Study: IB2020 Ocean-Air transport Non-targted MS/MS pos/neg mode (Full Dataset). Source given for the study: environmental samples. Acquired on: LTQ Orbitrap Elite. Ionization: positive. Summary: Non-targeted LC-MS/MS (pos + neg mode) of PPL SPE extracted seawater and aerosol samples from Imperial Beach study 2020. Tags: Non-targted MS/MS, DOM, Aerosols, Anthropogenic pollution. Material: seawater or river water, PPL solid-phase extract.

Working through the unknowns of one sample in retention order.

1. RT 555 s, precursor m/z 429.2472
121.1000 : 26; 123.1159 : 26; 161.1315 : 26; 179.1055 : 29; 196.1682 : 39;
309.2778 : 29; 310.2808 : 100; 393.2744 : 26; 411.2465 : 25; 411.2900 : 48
Best ion formula, uncertain: C22H37O8+. A better scan would help confirm this. Confidence 0.78.
Fragment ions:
121.1000 = C9H13+
123.1159 = C9H15+
161.1315 = C12H17+
179.1055 = C11H15O2+

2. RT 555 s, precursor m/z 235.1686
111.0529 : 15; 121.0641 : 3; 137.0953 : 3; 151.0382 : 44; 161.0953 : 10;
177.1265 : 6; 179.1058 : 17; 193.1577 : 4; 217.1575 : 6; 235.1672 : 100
C15H23O2+; most likely C15H22O2 as [M+H]+. No structure assigned.

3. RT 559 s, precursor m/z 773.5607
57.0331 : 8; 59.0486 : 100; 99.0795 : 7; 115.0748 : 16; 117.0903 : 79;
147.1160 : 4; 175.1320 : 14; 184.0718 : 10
[M+H]+ of C39H80O14, probably CC(O)COC(C)COC(C)COC(C)COC(C)COC(C)COC(C)COC(C)COC(C)COC(C)COC(C)COC(C)COC(C)CO. Likely class: Organooxygen compounds. Confidence 0.74.
Candidates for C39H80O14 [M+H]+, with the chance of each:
CC(O)COC(C)COC(C)COC(C)COC(C)COC(C)COC(C)COC(C)COC(C)COC(C)COC(C)COC(C)COC(C)CO 74%
not listed 26%
Fragment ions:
57.0331 = C3H5O+
59.0486 = C3H7O+
99.0795 = C6H11O+
115.0748 = C6H11O2+
117.0903 = C6H13O2+
147.1160 = C11H15+
175.1320 = C9H19O3+
184.0718 = C9H12O4+•

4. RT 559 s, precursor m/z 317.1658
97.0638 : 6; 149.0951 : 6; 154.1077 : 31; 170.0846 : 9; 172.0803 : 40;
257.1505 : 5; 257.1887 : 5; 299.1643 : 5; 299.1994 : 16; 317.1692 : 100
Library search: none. No formula scored well. Fragments with one fitting formula: 154.1077 C6H12N5+, 149.0951 C10H13O+, 97.0638 C6H9O+.

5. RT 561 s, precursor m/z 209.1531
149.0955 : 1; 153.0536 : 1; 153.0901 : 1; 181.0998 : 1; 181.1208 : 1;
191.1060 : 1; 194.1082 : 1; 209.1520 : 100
The ion is C13H21O2+. A better scan would help confirm this.

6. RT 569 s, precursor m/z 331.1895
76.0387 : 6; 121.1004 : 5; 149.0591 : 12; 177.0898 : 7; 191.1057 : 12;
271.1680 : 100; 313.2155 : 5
C20H27O4+; most likely C20H26O4 as [M+H]+. No structure assigned. Confidence 0.80.
Fragment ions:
121.1004 = C9H13+
149.0591 = C9H9O2+ (C11H18O2 lost)
177.0898 = C11H13O2+ (C9H14O2 lost)
191.1057 = C12H15O2+ (C8H12O2 lost)
271.1680 = C18H23O2+ (C2H4O2 lost)

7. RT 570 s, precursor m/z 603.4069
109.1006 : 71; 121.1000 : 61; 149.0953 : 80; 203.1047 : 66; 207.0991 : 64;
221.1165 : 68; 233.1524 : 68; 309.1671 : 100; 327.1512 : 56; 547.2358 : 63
C32H59O10+; most likely C32H58O10 as [M+H]+. No structure assigned. A better scan would help confirm this. Confidence 0.84.
Candidates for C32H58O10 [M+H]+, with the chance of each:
Igepal CA, CC(C)(C)CC(C)(C)c1ccc(OCCOCCOCCOCCOCCOCCOCCOCCOCCO)cc1 46%
not listed 54%
Fragment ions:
109.1006 = C8H13+
121.1000 = C9H13+
149.0953 = C10H13O+
203.1047 = C13H15O2+
221.1165 = C13H17O3+
233.1524 = C15H21O2+
309.1671 = C17H25O5+

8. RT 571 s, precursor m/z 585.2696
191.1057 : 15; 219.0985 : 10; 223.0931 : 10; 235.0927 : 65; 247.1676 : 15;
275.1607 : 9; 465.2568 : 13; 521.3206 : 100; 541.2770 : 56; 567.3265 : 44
Best ion formula, uncertain: C33H37N4O6+. A better scan would help confirm this.
